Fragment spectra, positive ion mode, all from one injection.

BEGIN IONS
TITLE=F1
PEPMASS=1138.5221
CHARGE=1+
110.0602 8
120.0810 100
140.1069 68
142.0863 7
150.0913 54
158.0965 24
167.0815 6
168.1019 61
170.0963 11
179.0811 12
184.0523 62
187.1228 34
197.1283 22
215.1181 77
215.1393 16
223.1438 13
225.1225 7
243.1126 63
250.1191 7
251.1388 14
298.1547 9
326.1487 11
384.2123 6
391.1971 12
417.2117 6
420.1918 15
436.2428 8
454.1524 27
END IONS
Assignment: Low-mass fragments fit 150.0913 C9H12NO+, 140.1069 C8H14NO+, 120.0810 C8H10N+. It comes off at 9.8 min.

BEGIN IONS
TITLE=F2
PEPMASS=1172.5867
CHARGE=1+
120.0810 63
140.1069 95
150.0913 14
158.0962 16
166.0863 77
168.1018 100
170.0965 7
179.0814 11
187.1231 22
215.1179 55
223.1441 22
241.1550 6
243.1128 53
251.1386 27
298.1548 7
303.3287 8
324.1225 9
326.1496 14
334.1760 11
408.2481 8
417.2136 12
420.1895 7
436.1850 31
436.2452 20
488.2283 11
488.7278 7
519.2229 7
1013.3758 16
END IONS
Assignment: Low-mass fragments fit 150.0913 C9H12NO+, 140.1069 C8H14NO+, 120.0810 C8H10N+. It comes off at 9.9 min.

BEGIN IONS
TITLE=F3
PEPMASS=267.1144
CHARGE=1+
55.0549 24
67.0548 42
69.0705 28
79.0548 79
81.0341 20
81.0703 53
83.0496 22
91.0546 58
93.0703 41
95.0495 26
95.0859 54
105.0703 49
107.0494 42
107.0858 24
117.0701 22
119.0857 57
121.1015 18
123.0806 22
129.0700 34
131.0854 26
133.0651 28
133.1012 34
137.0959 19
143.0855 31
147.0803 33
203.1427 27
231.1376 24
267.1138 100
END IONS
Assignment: Losses from the precursor: HCl to 231.1376. Best ion formula, uncertain: C15H20ClO2+. It comes off at 9.9 min.

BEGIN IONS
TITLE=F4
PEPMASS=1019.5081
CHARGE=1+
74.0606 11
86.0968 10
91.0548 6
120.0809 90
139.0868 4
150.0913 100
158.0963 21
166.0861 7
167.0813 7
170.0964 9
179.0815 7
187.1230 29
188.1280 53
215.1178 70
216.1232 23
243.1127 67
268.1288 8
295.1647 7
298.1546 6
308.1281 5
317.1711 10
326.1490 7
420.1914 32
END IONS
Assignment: Low-mass fragments fit 150.0913 C9H12NO+, 120.0809 C8H10N+, 74.0606 C3H8NO+. It comes off at 9.9 min.

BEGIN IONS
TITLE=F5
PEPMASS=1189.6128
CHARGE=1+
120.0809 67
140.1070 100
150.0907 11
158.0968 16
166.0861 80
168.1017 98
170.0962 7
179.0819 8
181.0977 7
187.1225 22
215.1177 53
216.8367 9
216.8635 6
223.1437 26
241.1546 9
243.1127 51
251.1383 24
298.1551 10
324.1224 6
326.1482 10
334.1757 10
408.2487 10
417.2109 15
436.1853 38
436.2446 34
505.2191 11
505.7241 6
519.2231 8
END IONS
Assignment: Low-mass fragments fit 158.0968 C11H12N+, 140.1070 C8H14NO+, 120.0809 C8H10N+. It comes off at 9.9 min.

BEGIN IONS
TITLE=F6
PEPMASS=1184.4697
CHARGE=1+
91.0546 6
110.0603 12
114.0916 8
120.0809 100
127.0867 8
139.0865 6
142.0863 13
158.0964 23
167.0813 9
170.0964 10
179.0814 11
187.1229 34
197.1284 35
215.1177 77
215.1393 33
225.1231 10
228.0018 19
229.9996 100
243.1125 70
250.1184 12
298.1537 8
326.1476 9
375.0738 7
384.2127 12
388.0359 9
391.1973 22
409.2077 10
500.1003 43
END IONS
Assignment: Low-mass fragments fit 158.0964 C11H12N+, 142.0863 C7H12NO2+, 120.0809 C8H10N+. It comes off at 9.9 min.

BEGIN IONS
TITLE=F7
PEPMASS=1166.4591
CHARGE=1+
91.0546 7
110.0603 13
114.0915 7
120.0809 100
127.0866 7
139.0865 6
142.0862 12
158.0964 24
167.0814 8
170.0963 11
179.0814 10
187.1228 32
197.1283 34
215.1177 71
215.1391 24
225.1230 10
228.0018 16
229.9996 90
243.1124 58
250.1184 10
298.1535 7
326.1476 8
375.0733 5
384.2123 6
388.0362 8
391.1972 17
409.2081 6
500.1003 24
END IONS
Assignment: Low-mass fragments fit 158.0964 C11H12N+, 120.0809 C8H10N+, 110.0603 C6H8NO+. It comes off at 9.9 min.

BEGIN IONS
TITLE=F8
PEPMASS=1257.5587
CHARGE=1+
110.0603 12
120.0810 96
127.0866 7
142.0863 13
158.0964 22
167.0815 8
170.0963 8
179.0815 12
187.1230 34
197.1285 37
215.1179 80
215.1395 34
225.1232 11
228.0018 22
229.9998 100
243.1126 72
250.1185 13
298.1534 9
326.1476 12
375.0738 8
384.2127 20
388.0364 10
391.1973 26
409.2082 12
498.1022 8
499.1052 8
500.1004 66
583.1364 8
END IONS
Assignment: Low-mass fragments fit 158.0964 C11H12N+, 142.0863 C7H12NO2+, 120.0810 C8H10N+. It comes off at 9.9 min.

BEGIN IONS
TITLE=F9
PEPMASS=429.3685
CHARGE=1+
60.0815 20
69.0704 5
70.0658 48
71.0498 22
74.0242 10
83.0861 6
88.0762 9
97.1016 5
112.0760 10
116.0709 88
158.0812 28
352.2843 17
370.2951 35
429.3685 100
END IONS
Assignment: Losses from the precursor: C3H9N to 370.2951. Best ion formula, uncertain: C24H49N2O4+. It comes off at 9.9 min.

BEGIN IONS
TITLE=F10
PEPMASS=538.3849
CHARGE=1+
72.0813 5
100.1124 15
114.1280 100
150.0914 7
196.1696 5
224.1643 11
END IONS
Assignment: Best ion formula, uncertain: C29H52N3O6+. It comes off at 10.1 min.

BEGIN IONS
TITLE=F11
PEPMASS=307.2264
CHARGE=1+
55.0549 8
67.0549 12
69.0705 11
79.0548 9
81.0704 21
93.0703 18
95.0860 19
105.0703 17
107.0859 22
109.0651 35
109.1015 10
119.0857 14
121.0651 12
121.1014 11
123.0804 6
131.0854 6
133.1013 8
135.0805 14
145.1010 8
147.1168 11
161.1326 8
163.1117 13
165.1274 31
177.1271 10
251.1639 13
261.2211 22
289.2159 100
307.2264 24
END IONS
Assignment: Losses from the precursor: H2O to 289.2159, CH2O2 to 261.2211, C4H8 to 251.1639. Ion formula C19H31O3+; adduct and structure open. It comes off at 10.2 min.
Candidates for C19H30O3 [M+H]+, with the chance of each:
- 9-(3-methyl-5-pentylfuran-2-yl)non-8-enoic acid, CCCCCc1cc(C)c(C=CCCCCCCC(=O)O)o1 (17%)
- not listed (83%)

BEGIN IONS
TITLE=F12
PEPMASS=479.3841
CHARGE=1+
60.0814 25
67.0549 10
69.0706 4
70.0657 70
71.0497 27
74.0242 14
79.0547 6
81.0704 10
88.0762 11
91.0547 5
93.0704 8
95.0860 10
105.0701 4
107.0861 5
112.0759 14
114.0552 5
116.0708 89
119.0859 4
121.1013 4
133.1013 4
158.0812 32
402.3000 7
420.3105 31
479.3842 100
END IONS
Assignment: Best ion formula, uncertain: C28H51N2O4+. It comes off at 10.2 min.

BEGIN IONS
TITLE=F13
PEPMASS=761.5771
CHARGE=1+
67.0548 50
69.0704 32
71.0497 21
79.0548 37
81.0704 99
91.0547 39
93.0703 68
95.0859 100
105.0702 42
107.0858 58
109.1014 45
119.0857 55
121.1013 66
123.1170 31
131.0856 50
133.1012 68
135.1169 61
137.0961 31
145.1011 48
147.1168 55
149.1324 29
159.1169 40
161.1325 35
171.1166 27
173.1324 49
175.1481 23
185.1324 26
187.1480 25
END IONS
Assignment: Low-mass fragments fit 133.1012 C10H13+, 95.0859 C7H11+, 81.0704 C6H9+. It comes off at 10.2 min.

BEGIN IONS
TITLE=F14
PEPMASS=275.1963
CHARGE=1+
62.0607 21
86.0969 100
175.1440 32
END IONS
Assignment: Tentatively CON(C)C(=O)C(CC(C)C)NC(=O)OC(C)(C)C or a related isomer (C13H26N2O4, [M+H]+). Likely class: Carboxylic acids and derivatives. It comes off at 10.2 min.
Candidates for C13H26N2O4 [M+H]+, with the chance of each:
- CON(C)C(=O)C(CC(C)C)NC(=O)OC(C)(C)C (70%)
- not listed (30%)

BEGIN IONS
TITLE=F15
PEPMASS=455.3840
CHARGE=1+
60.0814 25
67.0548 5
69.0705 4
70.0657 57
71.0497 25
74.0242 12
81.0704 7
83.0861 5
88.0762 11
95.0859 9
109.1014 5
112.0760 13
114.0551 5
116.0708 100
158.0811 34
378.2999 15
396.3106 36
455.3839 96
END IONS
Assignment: Losses from the precursor: C3H9N to 396.3106. Best ion formula, uncertain: C26H51N2O4+. Likely class: Carboxylic acids and derivatives. It comes off at 10.2 min.

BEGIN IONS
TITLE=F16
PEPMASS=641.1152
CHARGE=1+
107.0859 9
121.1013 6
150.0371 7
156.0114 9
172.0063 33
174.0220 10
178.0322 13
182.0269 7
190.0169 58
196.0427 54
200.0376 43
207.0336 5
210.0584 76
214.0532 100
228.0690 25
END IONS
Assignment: Low-mass fragments fit 121.1013 C9H13+, 107.0859 C8H11+. It comes off at 10.2 min.

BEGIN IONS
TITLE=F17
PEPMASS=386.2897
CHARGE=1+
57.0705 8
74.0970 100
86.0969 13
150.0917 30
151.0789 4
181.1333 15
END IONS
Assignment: Best ion formula, uncertain: C21H40NO5+. It comes off at 10.3 min.

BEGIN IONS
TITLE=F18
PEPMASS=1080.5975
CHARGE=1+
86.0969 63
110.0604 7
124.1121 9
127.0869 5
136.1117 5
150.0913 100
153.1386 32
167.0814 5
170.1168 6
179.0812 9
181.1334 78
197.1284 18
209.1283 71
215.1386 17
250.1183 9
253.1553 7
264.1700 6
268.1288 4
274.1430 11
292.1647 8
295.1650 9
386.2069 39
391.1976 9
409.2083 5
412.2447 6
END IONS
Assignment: Low-mass fragments fit 153.1386 C9H17N2+, 150.0913 C9H12NO+, 86.0969 C5H12N+. It comes off at 10.3 min.

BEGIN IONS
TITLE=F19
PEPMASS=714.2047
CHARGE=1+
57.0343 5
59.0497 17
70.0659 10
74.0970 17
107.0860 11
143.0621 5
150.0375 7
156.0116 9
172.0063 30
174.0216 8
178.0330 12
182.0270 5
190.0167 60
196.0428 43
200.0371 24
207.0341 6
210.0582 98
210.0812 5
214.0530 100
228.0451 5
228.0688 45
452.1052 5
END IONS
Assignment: Low-mass fragments fit 107.0860 C8H11+, 74.0970 C4H12N+, 59.0497 C3H7O+. It comes off at 10.3 min.

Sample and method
Species: Rivularia sp.
Acquired on: Q Exactive HF
Material: cyanobacterial biofilm crude extract
Study: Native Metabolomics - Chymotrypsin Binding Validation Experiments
